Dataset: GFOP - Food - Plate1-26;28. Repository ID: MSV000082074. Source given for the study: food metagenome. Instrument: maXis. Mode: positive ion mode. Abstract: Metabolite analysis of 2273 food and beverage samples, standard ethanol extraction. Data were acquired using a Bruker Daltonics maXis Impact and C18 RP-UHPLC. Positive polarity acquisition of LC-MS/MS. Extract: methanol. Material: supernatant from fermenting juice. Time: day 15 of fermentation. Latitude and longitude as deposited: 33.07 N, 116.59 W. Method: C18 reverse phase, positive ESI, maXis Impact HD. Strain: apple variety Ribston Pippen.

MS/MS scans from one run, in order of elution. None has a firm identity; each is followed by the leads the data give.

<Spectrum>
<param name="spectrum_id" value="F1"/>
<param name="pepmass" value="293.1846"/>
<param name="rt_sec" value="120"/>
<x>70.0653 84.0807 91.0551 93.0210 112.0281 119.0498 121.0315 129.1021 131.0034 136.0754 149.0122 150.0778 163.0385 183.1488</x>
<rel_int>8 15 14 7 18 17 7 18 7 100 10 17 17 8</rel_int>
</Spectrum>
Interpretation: Small ions: 84.0807 C5H10N+, 70.0653 C4H8N+. Formula candidates: C16H25N2O3+ 0.15. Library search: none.

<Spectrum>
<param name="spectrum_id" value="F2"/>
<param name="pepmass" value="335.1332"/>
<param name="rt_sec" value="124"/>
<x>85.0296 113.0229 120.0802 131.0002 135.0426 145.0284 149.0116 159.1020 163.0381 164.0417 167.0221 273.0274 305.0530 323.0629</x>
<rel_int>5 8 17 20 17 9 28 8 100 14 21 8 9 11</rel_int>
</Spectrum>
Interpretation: Small ions: 159.1020 C8H15O3+, 113.0229 C5H5O3+. No confident formula. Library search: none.

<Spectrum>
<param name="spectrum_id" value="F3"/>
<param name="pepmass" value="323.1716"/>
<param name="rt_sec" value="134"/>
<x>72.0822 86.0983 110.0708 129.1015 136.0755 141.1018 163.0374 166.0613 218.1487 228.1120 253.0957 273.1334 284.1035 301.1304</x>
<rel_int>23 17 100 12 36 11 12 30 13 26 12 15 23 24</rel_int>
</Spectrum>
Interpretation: Small ions: 110.0708 C5H8N3+. Formula candidates: C15H23N4O4+ 0.08. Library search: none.

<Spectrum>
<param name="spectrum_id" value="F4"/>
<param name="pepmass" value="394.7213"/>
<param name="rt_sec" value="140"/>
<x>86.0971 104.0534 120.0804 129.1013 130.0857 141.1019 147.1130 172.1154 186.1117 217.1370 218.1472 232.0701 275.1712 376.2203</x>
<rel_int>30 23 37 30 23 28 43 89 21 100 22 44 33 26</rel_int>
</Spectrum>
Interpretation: Small ions: 86.0971 C5H12N+. No confident formula. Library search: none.

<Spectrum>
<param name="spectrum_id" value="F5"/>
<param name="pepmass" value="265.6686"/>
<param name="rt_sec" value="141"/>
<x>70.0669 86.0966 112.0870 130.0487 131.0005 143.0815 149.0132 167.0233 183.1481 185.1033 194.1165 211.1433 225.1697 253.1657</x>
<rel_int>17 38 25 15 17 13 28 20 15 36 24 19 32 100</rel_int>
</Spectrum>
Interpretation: No confident formula. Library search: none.

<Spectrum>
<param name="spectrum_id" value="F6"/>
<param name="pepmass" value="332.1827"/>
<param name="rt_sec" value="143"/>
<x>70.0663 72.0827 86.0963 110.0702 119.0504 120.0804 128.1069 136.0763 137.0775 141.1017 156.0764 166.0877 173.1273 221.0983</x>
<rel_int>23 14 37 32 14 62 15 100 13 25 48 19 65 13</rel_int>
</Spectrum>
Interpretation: Small ions: 156.0764 C6H10N3O2+, 136.0763 C8H10NO+, 110.0702 C5H8N3+, 86.0963 C5H12N+. No confident formula. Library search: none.

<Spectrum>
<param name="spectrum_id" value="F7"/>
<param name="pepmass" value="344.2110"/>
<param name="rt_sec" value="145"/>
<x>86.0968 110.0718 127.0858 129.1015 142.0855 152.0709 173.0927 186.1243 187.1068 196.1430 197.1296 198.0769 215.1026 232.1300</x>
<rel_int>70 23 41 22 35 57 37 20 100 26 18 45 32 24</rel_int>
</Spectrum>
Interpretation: Small ions: 152.0709 C8H10NO2+, 86.0968 C5H12N+. No confident formula. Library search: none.

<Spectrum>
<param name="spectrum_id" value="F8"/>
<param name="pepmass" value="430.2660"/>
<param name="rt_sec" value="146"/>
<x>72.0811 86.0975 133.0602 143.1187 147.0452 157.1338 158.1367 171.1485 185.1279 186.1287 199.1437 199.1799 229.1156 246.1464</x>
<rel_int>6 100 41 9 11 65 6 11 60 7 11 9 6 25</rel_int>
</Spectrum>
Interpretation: Likely formula C19H35N5O6 ([M+H]+, ion C19H36N5O6+).
Peaks: 72.0811 = C4H10N+ | 133.0602 = C4H9N2O3+ | 143.1187 = C7H15N2O+ | 157.1338 = C8H17N2O+ | 171.1485 = C9H19N2O+ | 185.1279 = C9H17N2O2+ | 199.1437 = C10H19N2O2+ | 199.1799 = C11H23N2O+

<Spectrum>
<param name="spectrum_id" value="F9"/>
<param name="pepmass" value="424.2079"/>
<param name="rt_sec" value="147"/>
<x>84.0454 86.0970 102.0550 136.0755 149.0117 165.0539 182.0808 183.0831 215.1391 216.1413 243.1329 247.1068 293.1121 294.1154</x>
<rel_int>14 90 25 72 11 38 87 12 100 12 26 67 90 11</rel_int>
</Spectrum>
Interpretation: Tentatively Ile-Glu-Tyr, CCC(C)C(N)C(=O)NC(CCC(=O)O)C(=O)NC(Cc1ccc(O)cc1)C(=O)O or a related isomer (C20H29N3O7, [M+H]+).
Structure candidates for C20H29N3O7 [M+H]+, most likely first: 0.19 Ile-Glu-Tyr, CCC(C)C(N)C(=O)NC(CCC(=O)O)C(=O)NC(Cc1ccc(O)cc1)C(=O)O | 0.06 Leu-Glu-Tyr, CC(C)CC(N)C(=O)NC(CCC(=O)O)C(=O)NC(Cc1ccc(O)cc1)C(=O)O | 0.75 none of these
Peaks: 86.0970 = C5H12N+ | 102.0550 = C4H8NO2+ | 136.0755 = C8H10NO+ | 165.0539 = C9H9O3+ | 182.0808 = C9H12NO3+ | 215.1391 = C10H19N2O3+ | 243.1329 = C11H19N2O4+ loss of C9H11NO3 | 247.1068 = C13H15N2O3+ loss of C7H15NO4 | 293.1121 = C14H17N2O5+ loss of C6H13NO2

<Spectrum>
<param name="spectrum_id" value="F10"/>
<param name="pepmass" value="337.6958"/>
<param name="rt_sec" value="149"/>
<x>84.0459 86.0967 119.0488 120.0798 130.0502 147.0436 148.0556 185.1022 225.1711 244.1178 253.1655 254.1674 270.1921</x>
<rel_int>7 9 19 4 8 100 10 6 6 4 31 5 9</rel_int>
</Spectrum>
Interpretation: Small ions: 130.0502 C5H8NO3+, 86.0967 C5H12N+. No confident formula. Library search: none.

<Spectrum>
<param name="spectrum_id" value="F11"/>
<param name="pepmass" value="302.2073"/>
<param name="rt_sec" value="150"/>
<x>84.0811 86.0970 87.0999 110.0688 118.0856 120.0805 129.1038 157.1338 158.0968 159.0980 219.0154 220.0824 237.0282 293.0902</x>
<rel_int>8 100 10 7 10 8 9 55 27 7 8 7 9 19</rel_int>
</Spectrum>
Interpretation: Likely formula C14H27N3O4 ([M+H]+, ion C14H28N3O4+).
Structure candidates for C14H27N3O4 [M+H]+, most likely first: 0.22 Leu-Ala-Val, CC(C)CC(N)C(=O)NC(C)C(=O)NC(C(=O)O)C(C)C | 0.09 Ala-Leu-Val, CC(C)CC(NC(=O)C(C)N)C(=O)NC(C(=O)O)C(C)C | 0.07 Ile-Ala-Val, CCC(C)C(N)C(=O)NC(C)C(=O)NC(C(=O)O)C(C)C | 0.07 Ala-Ile-Val, CCC(C)C(NC(=O)C(C)N)C(=O)NC(C(=O)O)C(C)C | 0.55 none of these
Peaks: 84.0811 = C5H10N+ | 86.0970 = C5H12N+ | 118.0856 = C5H12NO2+ loss of C9H16N2O2 | 157.1338 = C8H17N2O+ loss of C6H11NO3 | 158.0968 = C11H12N+ loss of C3H16N2O4

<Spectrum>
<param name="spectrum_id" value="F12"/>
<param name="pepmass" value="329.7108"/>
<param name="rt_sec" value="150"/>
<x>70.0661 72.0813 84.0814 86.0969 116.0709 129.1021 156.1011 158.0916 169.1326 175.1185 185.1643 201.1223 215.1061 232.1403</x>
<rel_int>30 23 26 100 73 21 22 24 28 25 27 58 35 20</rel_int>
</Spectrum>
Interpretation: Small ions: 116.0709 C5H10NO2+, 86.0969 C5H12N+, 84.0814 C5H10N+, 72.0813 C4H10N+. No confident formula. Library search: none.

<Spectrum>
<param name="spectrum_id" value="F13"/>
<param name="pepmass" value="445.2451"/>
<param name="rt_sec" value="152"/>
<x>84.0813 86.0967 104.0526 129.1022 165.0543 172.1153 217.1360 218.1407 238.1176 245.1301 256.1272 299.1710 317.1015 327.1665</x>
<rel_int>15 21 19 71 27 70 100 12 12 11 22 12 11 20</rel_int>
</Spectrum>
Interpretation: Small ions: 129.1022 C6H13N2O+, 86.0967 C5H12N+, 84.0813 C5H10N+. No confident formula. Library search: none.

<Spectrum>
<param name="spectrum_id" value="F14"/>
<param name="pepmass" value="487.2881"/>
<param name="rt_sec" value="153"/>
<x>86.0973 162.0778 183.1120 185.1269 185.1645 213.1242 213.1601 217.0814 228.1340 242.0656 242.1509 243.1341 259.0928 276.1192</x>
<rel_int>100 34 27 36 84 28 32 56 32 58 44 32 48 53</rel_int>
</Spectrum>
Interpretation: Likely formula C21H38N6O7 ([M+H]+, ion C21H39N6O7+). Class: Polypeptides. This scan alone may not settle the call.
Peaks: 86.0973 = C5H12N+ | 162.0778 = C7H8N5+ | 183.1120 = C9H15N2O2+ | 185.1645 = C10H21N2O+ | 213.1242 = C10H17N2O3+ | 213.1601 = C11H21N2O2+ | 217.0814 = C8H13N2O5+ | 228.1340 = C10H18N3O3+ | 276.1192 = C10H18N3O6+

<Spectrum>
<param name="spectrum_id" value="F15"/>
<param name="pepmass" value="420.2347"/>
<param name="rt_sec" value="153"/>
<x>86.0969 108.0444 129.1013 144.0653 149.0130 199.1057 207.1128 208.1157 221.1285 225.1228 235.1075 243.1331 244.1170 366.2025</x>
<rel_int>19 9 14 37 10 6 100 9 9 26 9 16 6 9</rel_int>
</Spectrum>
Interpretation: Small ions: 144.0653 C6H10NO3+, 108.0444 C6H6NO+, 86.0969 C5H12N+. No confident formula. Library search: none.

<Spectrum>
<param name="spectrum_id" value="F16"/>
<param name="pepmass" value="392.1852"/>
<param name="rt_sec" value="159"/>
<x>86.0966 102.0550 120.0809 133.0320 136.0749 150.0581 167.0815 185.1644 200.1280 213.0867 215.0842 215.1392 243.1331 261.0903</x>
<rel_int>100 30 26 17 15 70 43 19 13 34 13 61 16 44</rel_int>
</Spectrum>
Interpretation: Tentatively Ile-Met-Glu, CCC(C)C(N)C(=O)NC(CCSC)C(=O)NC(CCC(=O)O)C(=O)O or a related isomer (C16H29N3O6S, [M+H]+). Class: Polypeptides.
Peaks: 86.0966 = C5H12N+ | 102.0550 = C4H8NO2+ | 133.0320 = C5H9O2S+ | 136.0749 = C8H10NO+ | 150.0581 = C5H12NO2S+ | 167.0815 = C8H11N2O2+ | 185.1644 = C10H21N2O+ | 200.1280 = C10H18NO3+ loss of C6H12N2O3S | 213.0867 = C9H13N2O4+ loss of C7H17NO2S | 215.0842 = C9H15N2O2S+ loss of C7H15NO4 | 215.1392 = C10H19N2O3+ loss of C6H11NO3S | 243.1331 = C11H19N2O4+ loss of C5H11NO2S | 261.0903 = C10H17N2O4S+ loss of C6H13NO2

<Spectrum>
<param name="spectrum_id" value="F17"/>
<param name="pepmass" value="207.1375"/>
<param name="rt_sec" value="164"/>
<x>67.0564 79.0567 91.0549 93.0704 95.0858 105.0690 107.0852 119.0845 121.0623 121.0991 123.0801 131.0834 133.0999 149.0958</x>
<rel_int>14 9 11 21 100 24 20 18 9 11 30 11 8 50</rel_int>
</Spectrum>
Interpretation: Likely formula C13H18O2 ([M+H]+, ion C13H19O2+).
Structure candidates for C13H18O2 [M+H]+, most likely first: 0.06 4-Oxo-b-ionone, CC(=O)C=CC1=C(C)C(=O)CCC1(C)C | 0.04 3,5,5-trimethyl-4-[(E)-3-oxobut-1-enyl]cyclohex-3-en-1-one, CC(=O)C=CC1=C(C)CC(=O)CC1(C)C | 0.90 none of these
Peaks: 91.0549 = C7H7+ loss of C6H12O2 | 93.0704 = C7H9+ loss of C6H10O2 | 95.0858 = C7H11+ loss of C6H8O2 | 105.0690 = C8H9+ loss of C5H10O2 | 107.0852 = C8H11+ loss of C5H8O2 | 119.0845 = C9H11+ loss of C4H8O2 | 123.0801 = C8H11O+ loss of C5H8O | 149.0958 = C10H13O+ loss of C3H6O

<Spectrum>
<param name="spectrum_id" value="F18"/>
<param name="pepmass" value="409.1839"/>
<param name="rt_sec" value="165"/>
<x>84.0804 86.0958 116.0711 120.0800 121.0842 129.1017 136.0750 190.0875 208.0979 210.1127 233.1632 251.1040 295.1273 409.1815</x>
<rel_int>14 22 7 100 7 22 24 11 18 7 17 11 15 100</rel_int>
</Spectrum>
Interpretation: Small ions: 116.0711 C5H10NO2+, 86.0958 C5H12N+, 84.0804 C5H10N+. No confident formula. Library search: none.

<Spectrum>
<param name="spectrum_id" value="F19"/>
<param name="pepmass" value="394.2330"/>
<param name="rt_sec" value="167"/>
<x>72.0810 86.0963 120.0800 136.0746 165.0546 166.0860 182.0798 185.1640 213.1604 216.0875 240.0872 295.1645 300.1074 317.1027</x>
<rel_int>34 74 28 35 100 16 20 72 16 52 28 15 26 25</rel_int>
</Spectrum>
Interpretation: Tentatively Val-Ile-Tyr, CCC(C)C(NC(=O)C(N)C(C)C)C(=O)NC(Cc1ccc(O)cc1)C(=O)O or a related isomer (C20H31N3O5, [M+H]+).
Peaks: 72.0810 = C4H10N+ | 86.0963 = C5H12N+ | 136.0746 = C8H10NO+ | 165.0546 = C9H9O3+ | 166.0860 = C9H12NO2+ | 185.1640 = C10H21N2O+ | 213.1604 = C11H21N2O2+ loss of C9H11NO3 | 216.0875 = C9H14NO5+ loss of C11H18N2 | 240.0872 = C11H14NO5+ loss of C9H18N2 | 295.1645 = C15H23N2O4+ loss of C5H9NO

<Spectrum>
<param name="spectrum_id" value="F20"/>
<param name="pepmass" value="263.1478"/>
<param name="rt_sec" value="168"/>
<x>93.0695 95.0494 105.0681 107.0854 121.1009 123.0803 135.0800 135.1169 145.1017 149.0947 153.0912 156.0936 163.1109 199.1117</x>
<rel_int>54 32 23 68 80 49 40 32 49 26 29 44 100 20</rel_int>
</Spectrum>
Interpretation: Small ions: 145.1017 C11H13+, 135.1169 C10H15+, 121.1009 C9H13+, 107.0854 C8H11+, 95.0494 C6H7O+, 93.0695 C7H9+. Formula candidates: C12H23O6+ 0.32. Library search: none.

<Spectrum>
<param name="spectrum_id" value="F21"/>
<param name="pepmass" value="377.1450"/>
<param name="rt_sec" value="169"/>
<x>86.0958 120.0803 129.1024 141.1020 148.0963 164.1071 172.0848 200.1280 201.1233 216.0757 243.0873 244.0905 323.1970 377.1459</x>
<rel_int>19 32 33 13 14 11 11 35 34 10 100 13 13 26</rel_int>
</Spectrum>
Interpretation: Tentatively Riboflavin, Cc1cc2nc3c(=O)[nH]c(=O)nc-3n(CC(O)C(O)C(O)CO)c2cc1C (C17H20N4O6, [M+H]+). Class: Pteridines and derivatives. This scan alone may not settle the call.
Structure candidates for C17H20N4O6 [M+H]+, most likely first: 0.57 Riboflavin, Cc1cc2nc3c(=O)[nH]c(=O)nc-3n(CC(O)C(O)C(O)CO)c2cc1C | 0.08 Cc1cc2nc3[nH]c(=O)n(CC(O)C(O)C(O)CO)c(=O)c3nc2cc1C | 0.07 Cc1cc2nc(-c3nnco3)c(=O)n(CC(O)C(O)C(O)CO)c2cc1C | 0.06 Cc1cccc2c1nc1c(=O)n(C)c(=O)nc-1n2CC(O)C(O)C(O)CO | 0.22 none of these
Peaks: 86.0958 = C5H12N+ | 129.1024 = C6H13N2O+ | 141.1020 = C7H13N2O+ | 148.0963 = C6H14NO3+ | 164.1071 = C10H14NO+ | 201.1233 = C9H17N2O3+ loss of C8H4N2O3 | 216.0757 = C11H10N3O2+ loss of C6H11NO4 | 377.1459 = C17H21N4O6+ precursor

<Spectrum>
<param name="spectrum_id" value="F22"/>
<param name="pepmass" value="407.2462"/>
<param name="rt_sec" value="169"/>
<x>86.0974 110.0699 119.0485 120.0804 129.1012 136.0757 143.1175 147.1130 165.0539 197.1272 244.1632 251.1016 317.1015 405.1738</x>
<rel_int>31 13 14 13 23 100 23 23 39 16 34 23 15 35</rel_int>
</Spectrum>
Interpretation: Small ions: 136.0757 C8H10NO+. No confident formula. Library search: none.

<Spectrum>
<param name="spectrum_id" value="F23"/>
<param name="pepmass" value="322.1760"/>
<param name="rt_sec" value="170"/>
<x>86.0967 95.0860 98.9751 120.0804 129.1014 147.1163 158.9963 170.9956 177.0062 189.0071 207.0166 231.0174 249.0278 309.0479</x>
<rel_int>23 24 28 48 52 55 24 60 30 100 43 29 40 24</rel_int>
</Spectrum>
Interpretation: Likely formula C16H23N3O4 ([M+H]+, ion C16H24N3O4+). Much of the strong signal is not assigned to this ion.

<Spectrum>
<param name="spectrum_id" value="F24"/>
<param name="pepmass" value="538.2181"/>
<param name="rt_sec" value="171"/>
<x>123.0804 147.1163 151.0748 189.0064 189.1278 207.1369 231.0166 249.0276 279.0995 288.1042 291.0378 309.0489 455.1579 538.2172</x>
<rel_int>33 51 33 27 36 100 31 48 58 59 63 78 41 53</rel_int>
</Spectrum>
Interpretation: Small ions: 147.1163 C11H15+. No confident formula. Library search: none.

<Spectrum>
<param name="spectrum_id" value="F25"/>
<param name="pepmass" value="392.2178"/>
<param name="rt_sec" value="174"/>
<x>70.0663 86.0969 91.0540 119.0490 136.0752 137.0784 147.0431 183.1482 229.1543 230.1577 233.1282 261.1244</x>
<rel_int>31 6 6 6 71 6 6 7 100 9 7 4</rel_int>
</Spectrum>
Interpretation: Tentatively Tyr-Pro-Ile, CCC(C)C(NC(=O)C1CCCN1C(=O)C(N)Cc1ccc(O)cc1)C(=O)O or a related isomer (C20H29N3O5, [M+H]+).
Structure candidates for C20H29N3O5 [M+H]+, most likely first: 0.11 Tyr-Pro-Ile, CCC(C)C(NC(=O)C1CCCN1C(=O)C(N)Cc1ccc(O)cc1)C(=O)O | 0.89 none of these
Peaks: 86.0969 = C5H12N+ | 91.0540 = C7H7+ | 119.0490 = C8H7O+ | 136.0752 = C8H10NO+ | 147.0431 = C9H7O2+ | 183.1482 = C10H19N2O+ | 229.1543 = C11H21N2O3+ loss of C9H9NO2 | 233.1282 = C13H17N2O2+ loss of C7H13NO3 | 261.1244 = C14H17N2O3+ loss of C6H13NO2

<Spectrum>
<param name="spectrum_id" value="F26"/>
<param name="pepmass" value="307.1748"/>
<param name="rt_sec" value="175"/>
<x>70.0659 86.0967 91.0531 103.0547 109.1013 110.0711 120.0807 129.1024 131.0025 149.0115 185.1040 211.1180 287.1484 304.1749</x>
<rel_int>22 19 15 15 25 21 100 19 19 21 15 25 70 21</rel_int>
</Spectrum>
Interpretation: Small ions: 129.1024 C6H13N2O+, 109.1013 C8H13+, 103.0547 C8H7+, 86.0967 C5H12N+, 70.0659 C4H8N+. No confident formula. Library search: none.

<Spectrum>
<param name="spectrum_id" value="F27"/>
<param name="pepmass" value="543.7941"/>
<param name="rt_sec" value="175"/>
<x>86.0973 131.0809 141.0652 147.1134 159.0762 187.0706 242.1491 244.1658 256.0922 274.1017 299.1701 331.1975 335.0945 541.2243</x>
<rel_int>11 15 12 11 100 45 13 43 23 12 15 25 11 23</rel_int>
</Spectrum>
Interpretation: Small ions: 159.0762 C6H11N2O3+, 141.0652 C6H9N2O2+, 131.0809 C5H11N2O2+. No confident formula. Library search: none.

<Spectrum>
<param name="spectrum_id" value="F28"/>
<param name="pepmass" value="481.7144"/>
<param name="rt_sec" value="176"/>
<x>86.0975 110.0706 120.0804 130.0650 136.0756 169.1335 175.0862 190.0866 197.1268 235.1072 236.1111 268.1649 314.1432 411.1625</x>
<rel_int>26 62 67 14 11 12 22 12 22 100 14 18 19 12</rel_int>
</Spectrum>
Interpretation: Small ions: 130.0650 C9H8N+, 110.0706 C5H8N3+. No confident formula. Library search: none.

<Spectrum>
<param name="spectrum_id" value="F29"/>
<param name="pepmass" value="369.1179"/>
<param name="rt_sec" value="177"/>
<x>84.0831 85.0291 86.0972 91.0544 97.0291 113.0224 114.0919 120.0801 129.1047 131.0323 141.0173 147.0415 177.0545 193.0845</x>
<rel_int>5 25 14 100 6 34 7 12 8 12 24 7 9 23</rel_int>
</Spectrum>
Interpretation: Neutral losses: C6H8O6 to 193.0845. Small ions: 114.0919 C6H12NO+, 113.0224 C5H5O3+, 97.0291 C5H5O2+, 91.0544 C7H7+, 86.0972 C5H12N+, 85.0291 C4H5O2+. No confident formula. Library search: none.
